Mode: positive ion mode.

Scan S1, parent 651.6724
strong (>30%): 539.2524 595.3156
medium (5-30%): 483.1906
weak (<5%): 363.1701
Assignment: Composition C42H87N2O2+; not identified further. This scan alone may not settle the call. Much of the strong signal is not assigned to this ion. It comes off at 2382 s.

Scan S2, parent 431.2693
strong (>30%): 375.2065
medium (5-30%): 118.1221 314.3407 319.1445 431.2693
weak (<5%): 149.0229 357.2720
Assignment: Mass differences fit C4H8 to 375.2065. Low-mass fragments fit 118.1221 C6H16NO+. It comes off at 2387 s.

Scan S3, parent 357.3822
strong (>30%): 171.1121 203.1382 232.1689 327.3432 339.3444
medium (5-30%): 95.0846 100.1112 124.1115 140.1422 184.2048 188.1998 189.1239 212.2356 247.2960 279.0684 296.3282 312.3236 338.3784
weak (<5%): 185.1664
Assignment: Low-mass fragments fit 140.1422 C9H18N+, 124.1115 C8H14N+, 100.1112 C6H14N+, 95.0846 C7H11+. It comes off at 2408 s.

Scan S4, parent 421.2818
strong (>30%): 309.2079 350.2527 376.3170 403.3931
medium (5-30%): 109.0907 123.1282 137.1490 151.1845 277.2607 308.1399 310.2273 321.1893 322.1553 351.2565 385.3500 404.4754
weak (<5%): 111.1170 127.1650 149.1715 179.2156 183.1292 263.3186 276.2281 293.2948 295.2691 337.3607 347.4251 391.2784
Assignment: Ion formula probably C27H37N2O2+. This scan alone may not settle the call. It comes off at 2412 s.

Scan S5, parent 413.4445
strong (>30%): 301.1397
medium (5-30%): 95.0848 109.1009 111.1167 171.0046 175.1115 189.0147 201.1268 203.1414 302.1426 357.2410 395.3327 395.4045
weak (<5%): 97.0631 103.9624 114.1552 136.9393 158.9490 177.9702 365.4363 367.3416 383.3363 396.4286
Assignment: Low-mass fragments fit 111.1167 C8H15+, 109.1009 C8H13+, 95.0848 C7H11+. It comes off at 2421 s.

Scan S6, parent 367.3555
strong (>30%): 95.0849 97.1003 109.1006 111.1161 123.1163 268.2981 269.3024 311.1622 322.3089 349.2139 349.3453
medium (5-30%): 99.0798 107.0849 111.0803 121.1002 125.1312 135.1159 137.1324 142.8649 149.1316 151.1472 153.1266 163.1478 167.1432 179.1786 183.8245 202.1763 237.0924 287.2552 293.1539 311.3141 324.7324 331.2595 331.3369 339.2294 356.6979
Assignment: Likely formula C24H46O2 ([M+H]+, ion C24H47O2+). It comes off at 2431 s.
Peak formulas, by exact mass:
- 349.3453 C24H45O+ (H2O lost)
- 179.1786 C13H23+ (C11H24O2 lost)
- 167.1432 C11H19O+
- 163.1478 C12H19+
- 153.1266 C10H17O+
- 151.1472 C11H19+
- 149.1316 C11H17+
- 137.1324 C10H17+
- 135.1159 C10H15+
- 125.1312 C9H17+
- 123.1163 C9H15+
- 121.1002 C9H13+
- 111.1161 C8H15+
- 111.0803 C7H11O+
- 109.1006 C8H13+
- 107.0849 C8H11+
- 99.0798 C6H11O+
- 97.1003 C7H13+
- 95.0849 C7H11+

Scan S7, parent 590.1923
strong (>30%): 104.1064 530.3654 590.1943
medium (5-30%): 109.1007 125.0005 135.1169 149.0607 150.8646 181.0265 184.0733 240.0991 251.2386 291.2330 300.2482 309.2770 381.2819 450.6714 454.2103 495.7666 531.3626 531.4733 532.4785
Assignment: Low-mass fragments fit 135.1169 C10H15+, 109.1007 C8H13+, 104.1064 C5H14NO+. Often a marker: 104.1064 (choline); isomers are possible. It comes off at 2434 s.

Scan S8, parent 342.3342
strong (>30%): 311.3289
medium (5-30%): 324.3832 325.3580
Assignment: Composition C21H44NO2+; not identified further. It comes off at 2440 s.

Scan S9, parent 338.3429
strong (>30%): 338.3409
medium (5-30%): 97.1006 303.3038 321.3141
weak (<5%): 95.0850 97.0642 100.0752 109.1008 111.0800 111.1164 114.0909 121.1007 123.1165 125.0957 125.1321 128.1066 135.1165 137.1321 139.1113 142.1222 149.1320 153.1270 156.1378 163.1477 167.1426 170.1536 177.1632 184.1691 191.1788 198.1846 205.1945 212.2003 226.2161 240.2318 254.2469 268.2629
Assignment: Low-mass fragments fit 170.1536 C10H20NO+, 167.1426 C11H19O+, 156.1378 C9H18NO+, 153.1270 C10H17O+, 142.1222 C8H16NO+, 139.1113 C9H15O+, 137.1321 C10H17+, 135.1165 C10H15+, 128.1066 C7H14NO+, 125.1321 C9H17+, 125.0957 C8H13O+, 123.1165 C9H15+, 121.1007 C9H13+, 111.1164 C8H15+, 111.0800 C7H11O+, 109.1008 C8H13+, 97.1006 C7H13+, 95.0850 C7H11+. It comes off at 2443 s.

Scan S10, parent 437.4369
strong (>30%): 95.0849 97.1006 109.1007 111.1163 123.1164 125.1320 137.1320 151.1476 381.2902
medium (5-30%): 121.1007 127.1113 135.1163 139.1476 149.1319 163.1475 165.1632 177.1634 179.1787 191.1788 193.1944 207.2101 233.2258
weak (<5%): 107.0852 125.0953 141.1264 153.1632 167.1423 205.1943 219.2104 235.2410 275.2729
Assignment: Low-mass fragments fit 165.1632 C12H21+, 163.1475 C12H19+, 151.1476 C11H19+, 149.1319 C11H17+, 139.1476 C10H19+, 137.1320 C10H17+, 135.1163 C10H15+, 127.1113 C8H15O+, 125.1320 C9H17+, 123.1164 C9H15+, 121.1007 C9H13+, 111.1163 C8H15+, 109.1007 C8H13+, 97.1006 C7H13+, 95.0849 C7H11+. It comes off at 2446 s.

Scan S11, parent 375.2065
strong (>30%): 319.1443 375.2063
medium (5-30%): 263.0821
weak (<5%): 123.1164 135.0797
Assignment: Mass differences fit C4H8 to 319.1443. Formula candidates: C22H32O3P+ (score 0.81, explains 97%). If C22H32O3P+: peaks explained: 319.1443 C18H24O3P+, 263.0821 C14H16O3P+. It comes off at 2471 s.

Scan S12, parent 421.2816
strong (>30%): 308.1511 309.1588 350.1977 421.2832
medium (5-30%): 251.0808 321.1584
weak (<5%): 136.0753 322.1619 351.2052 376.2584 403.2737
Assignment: Likely formula C27H36N2O2 ([M+H]+, ion C27H37N2O2+). It comes off at 2474 s.
Ranked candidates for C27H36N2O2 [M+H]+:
- CCCCCCCCNc1ccc(NCCCCC)c2c1C(=O)c1ccccc1C2=O (in silico), p=0.16
- CCCCC(CC)CNc1ccc(NCCC(C)C)c2c1C(=O)c1ccccc1C2=O, p=0.12
- other, p=0.72
Peak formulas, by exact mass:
- 421.2832 C27H37N2O2+ (precursor)
- 403.2737 C27H35N2O+ (H2O lost)
- 351.2052 C22H27N2O2+ (C5H10 lost)
- 350.1977 C22H26N2O2+•
- 321.1584 C20H21N2O2+ (C7H16 lost)
- 309.1588 C19H21N2O2+ (C8H16 lost)
- 308.1511 C19H20N2O2+•
- 251.0808 C15H11N2O2+ (C12H26 lost)
- 136.0753 C8H10NO+

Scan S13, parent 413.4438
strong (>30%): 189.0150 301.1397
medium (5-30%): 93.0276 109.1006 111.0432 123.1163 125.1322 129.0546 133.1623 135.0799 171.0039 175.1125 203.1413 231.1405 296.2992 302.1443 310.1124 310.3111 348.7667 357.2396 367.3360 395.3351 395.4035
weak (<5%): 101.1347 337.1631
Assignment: Low-mass fragments fit 135.0799 C9H11O+, 129.0546 C6H9O3+, 125.1322 C9H17+, 123.1163 C9H15+, 109.1006 C8H13+. It comes off at 2493 s.

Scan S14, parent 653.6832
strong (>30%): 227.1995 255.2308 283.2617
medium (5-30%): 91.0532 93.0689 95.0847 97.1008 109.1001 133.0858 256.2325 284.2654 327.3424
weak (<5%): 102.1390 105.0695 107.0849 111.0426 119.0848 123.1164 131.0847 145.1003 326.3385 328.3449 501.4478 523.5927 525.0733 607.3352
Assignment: Low-mass fragments fit 133.0858 C6H13O3+, 109.1001 C8H13+, 97.1008 C7H13+, 95.0847 C7H11+, 93.0689 C7H9+, 91.0532 C7H7+. It comes off at 2500 s.

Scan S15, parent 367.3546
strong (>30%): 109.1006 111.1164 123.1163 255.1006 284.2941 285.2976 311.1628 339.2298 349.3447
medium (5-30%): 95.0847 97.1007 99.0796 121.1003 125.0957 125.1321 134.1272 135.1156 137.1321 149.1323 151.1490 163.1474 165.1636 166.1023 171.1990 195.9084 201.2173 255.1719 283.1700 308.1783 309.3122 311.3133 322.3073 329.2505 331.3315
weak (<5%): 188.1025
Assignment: Likely formula C24H46O2 ([M+H]+, ion C24H47O2+). It comes off at 2506 s.

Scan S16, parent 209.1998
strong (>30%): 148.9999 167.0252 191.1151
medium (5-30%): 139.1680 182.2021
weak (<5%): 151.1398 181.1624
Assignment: Composition C13H25N2+; not identified further. This scan alone may not settle the call. Much of the strong signal is not assigned to this ion. It comes off at 2510 s.

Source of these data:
Organism: Homo sapiens
MS platform: LTQ Orbitrap Velos
This injection: time: 36 h; method: lipidomics, positive mode, HSS T3 column, LTQ Orbitrap Velos; extract: MPLEx chloroform phase (lipids); material: primary human microvascular endothelial cells; treatment: icMERS-CoV infection
Dataset: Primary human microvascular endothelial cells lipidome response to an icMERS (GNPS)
